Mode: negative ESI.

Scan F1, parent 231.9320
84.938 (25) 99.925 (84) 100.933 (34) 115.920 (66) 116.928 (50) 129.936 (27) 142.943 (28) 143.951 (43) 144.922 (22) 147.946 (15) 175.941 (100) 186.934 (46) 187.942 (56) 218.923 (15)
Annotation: Likely inorganic or metal-containing ion. Retention time: 7.8 min.

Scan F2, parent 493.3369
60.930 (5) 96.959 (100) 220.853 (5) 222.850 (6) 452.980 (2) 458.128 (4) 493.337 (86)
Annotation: Ion formula probably C29H49O4S-. Retention time: 7.1 min.

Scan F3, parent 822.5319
60.930 (4) 60.933 (9) 63.011 (4) 139.819 (4) 162.006 (4) 168.042 (4) 224.069 (5) 277.218 (100)(C18H29O2-) 360.388 (4) 591.283 (4) 701.957 (5)
Annotation: Likely the lipid PC 36:6 (C44H76NO8P, [M+HCOO]-). This scan alone may not settle the call. Retention time: 8.1 min.

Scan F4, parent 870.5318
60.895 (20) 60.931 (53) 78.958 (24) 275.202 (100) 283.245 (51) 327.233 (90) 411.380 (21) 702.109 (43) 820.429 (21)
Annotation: Ion formula probably C49H77NO10P-. This scan alone may not settle the call. Retention time: 7.7 min.

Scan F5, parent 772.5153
78.958 (12) 118.099 (4) 168.042 (5) 170.152 (4) 185.854 (4) 227.202 (100)(C14H27O2-) 227.227 (5) 251.201 (9) 253.218 (12)(C16H29O2-) 277.218 (42)(C18H29O2-) 277.246 (4) 301.218 (16)(C20H29O2-) 478.540 (4)(C33H68N-)
Annotation: Ion formula probably C41H75NO10P-. Retention time: 8.3 min.

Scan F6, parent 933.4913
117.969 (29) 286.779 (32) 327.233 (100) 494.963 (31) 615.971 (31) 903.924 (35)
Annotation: Likely formula C44H76O13P2 ([M+CH3COO]-, ion C46H79O15P2-). Retention time: 7.3 min.

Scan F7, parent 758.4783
59.013 (10) 60.932 (9) 78.958 (13) 140.011 (18)(C6H4O4-•) 196.038 (7) 203.180 (6) 257.229 (14)(C19H29-) 275.200 (8)(C16H28NaO2-) 277.218 (100)(C18H29O2-) 301.218 (68)(C20H29O2-) 301.708 (14) 384.900 (5) 702.869 (11) 702.997 (10)
Annotation: Ion formula probably C41H70NNaO8P-. Retention time: 8.0 min.

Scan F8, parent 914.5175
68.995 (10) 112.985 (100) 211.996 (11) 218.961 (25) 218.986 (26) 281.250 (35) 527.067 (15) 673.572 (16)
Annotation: Ion formula probably C48H78NNaO12P-. This ion alone may not settle the call. Retention time: 7.8 min.

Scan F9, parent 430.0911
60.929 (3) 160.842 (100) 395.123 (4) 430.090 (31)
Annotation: Likely inorganic or metal-containing ion. Retention time: 6.8 min.

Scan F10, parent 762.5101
60.931 (2) 60.934 (2) 78.958 (4) 168.043 (4) 224.070 (2) 277.218 (100)(C18H29O2-) 279.234 (4)
Annotation: Likely formula C43H74NO8P ([M-H]-, ion C43H73NO8P-). Retention time: 8.1 min.
Candidates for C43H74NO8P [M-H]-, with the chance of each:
  CCC=CCC=CCC=CCCCCCCCC(=O)OCC(COP(=O)(O)OCCN(C)C)OC(=O)CCCCC=CCC=CCC=CCCCCC 11%
  not listed 89%

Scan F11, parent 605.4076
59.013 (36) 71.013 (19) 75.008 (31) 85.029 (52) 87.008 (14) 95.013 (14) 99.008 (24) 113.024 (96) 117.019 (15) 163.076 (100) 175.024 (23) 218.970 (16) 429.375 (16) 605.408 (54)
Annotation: The ion is C35H57O8-. This scan alone may not settle the call. Retention time: 7.4 min.

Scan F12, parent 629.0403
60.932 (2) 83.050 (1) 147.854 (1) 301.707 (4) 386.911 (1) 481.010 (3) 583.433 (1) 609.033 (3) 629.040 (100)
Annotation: Likely inorganic or metal-containing ion. This scan alone may not settle the call. Retention time: 7.9 min.

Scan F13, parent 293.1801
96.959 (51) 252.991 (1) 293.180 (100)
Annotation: Likely formula C14H30O4S ([M-H]-, ion C14H29O4S-). Retention time: 7.3 min.

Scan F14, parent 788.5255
59.013 (3) 60.938 (3) 60.941 (5) 78.958 (12) 152.995 (3) 168.043 (8) 224.069 (3) 277.218 (100)(C18H29O2-) 283.267 (4) 303.234 (61)(C20H31O2-) 528.317 (3) 706.063 (3) 712.103 (10) 788.517 (3)
Annotation: Ion formula probably C45H75NO8P-. This ion alone may not settle the call. Retention time: 8.2 min.

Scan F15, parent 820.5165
60.930 (18) 84.873 (6) 125.061 (5)(C7H9O2-) 142.894 (6) 190.017 (7) 231.213 (7)(C17H27-) 275.203 (100)(C18H27O2-) 277.218 (80)(C18H29O2-) 701.613 (13) 769.206 (7)
Annotation: Likely formula C44H74NO8P ([M+HCOO]-, ion C45H75NO10P-). Retention time: 7.5 min.

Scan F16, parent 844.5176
78.958 (9) 87.920 (9) 105.902 (8) 203.021 (8)(C7H7O7-) 215.837 (100) 249.188 (13)(C16H25O2-) 257.227 (10) 275.203 (43)(C18H27O2-) 281.250 (12)(C18H33O2-) 301.220 (45)(C20H29O2-) 347.260 (14)(C22H35O3-)
Annotation: Ion formula probably C47H75NO10P-. This scan alone may not settle the call. The spectrum may be mixed. Retention time: 7.3 min.

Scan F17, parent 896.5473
181.132 (23) 283.244 (31)(C21H31-) 301.218 (100)(C20H29O2-) 301.704 (65) 327.234 (61)(C22H31O2-) 701.587 (45) 708.406 (23)(C41H59NO7P-) 735.134 (22)
Annotation: A weak lead: PC 42:11, C50H78NO8P, [M+HCOO]-. Retention time: 8.1 min.

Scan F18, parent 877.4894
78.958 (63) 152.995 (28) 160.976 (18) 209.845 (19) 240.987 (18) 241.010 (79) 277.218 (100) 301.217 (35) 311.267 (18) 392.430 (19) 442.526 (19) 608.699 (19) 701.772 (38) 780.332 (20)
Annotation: Likely the lipid PI 38:8 (C47H75O13P, [M-H]-). Retention time: 7.2 min.

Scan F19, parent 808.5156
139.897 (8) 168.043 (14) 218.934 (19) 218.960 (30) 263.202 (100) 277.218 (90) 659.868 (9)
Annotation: Ion formula probably C44H75NO10P-. This scan alone may not settle the call. Retention time: 7.5 min.

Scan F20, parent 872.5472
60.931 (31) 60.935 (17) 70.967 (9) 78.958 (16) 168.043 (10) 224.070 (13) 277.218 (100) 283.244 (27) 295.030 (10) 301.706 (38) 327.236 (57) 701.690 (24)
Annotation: Ion formula probably C49H79NO10P-. This scan alone may not settle the call. Retention time: 8.2 min.

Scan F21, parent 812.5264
59.013 (11) 60.934 (7) 76.107 (4) 78.958 (15) 125.006 (4) 168.043 (15)(C4H11NO4P-) 224.069 (10) 229.195 (6) 277.218 (100)(C18H29O2-) 277.250 (6) 283.244 (25)(C21H31-) 327.234 (45)(C22H31O2-) 359.754 (5) 701.479 (6)
Annotation: Likely formula C47H76NO8P ([M-H]-, ion C47H75NO8P-). Retention time: 8.2 min.
Candidates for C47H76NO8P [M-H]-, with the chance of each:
  CCC=CCC=CCC=CCC=CCC=CCC=CCCC(=O)OC(COC(=O)CCCCCCCC=CCC=CCC=CCC)COP(=O)(O)OCCN(C)C 14%
  CCC=CCC=CCC=CCC=CCC=CCC=CCCC(=O)OCC(COP(=O)(O)OCCN(C)C)OC(=O)CCCCCCCC=CCC=CCC=CCC 11%
  not listed 75%

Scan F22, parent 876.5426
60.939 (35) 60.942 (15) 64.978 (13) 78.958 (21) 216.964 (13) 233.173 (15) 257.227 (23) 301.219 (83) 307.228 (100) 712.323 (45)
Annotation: Ion formula probably C48H79NO11P-. This scan alone may not settle the call. Retention time: 8.1 min.

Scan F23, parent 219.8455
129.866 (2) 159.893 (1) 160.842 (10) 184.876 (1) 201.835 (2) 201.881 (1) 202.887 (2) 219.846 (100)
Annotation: Likely inorganic or metal-containing ion. Retention time: 7.0 min.

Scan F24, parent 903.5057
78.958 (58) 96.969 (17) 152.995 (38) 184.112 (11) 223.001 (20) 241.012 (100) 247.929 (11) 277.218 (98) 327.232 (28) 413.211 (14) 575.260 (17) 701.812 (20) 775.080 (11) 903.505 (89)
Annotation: Ion formula probably C49H76O13P-. Retention time: 7.6 min.

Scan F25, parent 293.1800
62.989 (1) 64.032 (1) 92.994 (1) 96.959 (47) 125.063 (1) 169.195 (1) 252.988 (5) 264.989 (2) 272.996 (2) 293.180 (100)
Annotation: Likely formula C14H30O4S ([M-H]-, ion C14H29O4S-). Retention time: 6.9 min.

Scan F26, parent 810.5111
57.914 (9) 59.013 (18) 60.933 (21) 78.958 (35) 168.043 (21)(C8H8O4-•) 224.069 (12) 229.196 (12) 275.202 (100)(C18H27O2-) 283.243 (38) 301.216 (18) 327.233 (58)(C15H36O5P-) 347.260 (25)(C22H35O3-) 500.278 (10) 702.970 (17)
Annotation: Ion formula probably C47H73NO8P-. This ion alone may not settle the call. Retention time: 7.7 min.

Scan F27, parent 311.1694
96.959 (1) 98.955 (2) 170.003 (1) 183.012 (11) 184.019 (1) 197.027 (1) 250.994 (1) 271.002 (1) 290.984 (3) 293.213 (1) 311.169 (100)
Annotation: The ion is C17H27O3S-. Retention time: 7.4 min.

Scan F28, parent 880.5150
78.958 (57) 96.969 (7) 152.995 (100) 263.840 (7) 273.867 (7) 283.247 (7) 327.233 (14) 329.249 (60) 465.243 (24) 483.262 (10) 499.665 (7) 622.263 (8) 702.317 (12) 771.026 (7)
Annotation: The ion is C50H75NO10P-. Retention time: 8.4 min.

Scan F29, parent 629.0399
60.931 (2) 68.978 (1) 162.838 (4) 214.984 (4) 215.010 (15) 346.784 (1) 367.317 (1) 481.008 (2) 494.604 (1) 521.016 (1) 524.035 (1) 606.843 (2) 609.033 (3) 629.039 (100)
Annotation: Likely inorganic or metal-containing ion. This scan alone may not settle the call. Retention time: 7.5 min.

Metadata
Source: Danio rerio
MS platform: Thermo Q Exactive HF-X Orbitrap
This injection: time: 4 weeks; method: reversed phase C18, positive/negative switching, lipidomics; material: muscle; genotype: tango2 mutant; chromatography: Reversed phase; ACQUITY UPLC BEH C18 (100 x 2.1mm,1.7um)
Dataset: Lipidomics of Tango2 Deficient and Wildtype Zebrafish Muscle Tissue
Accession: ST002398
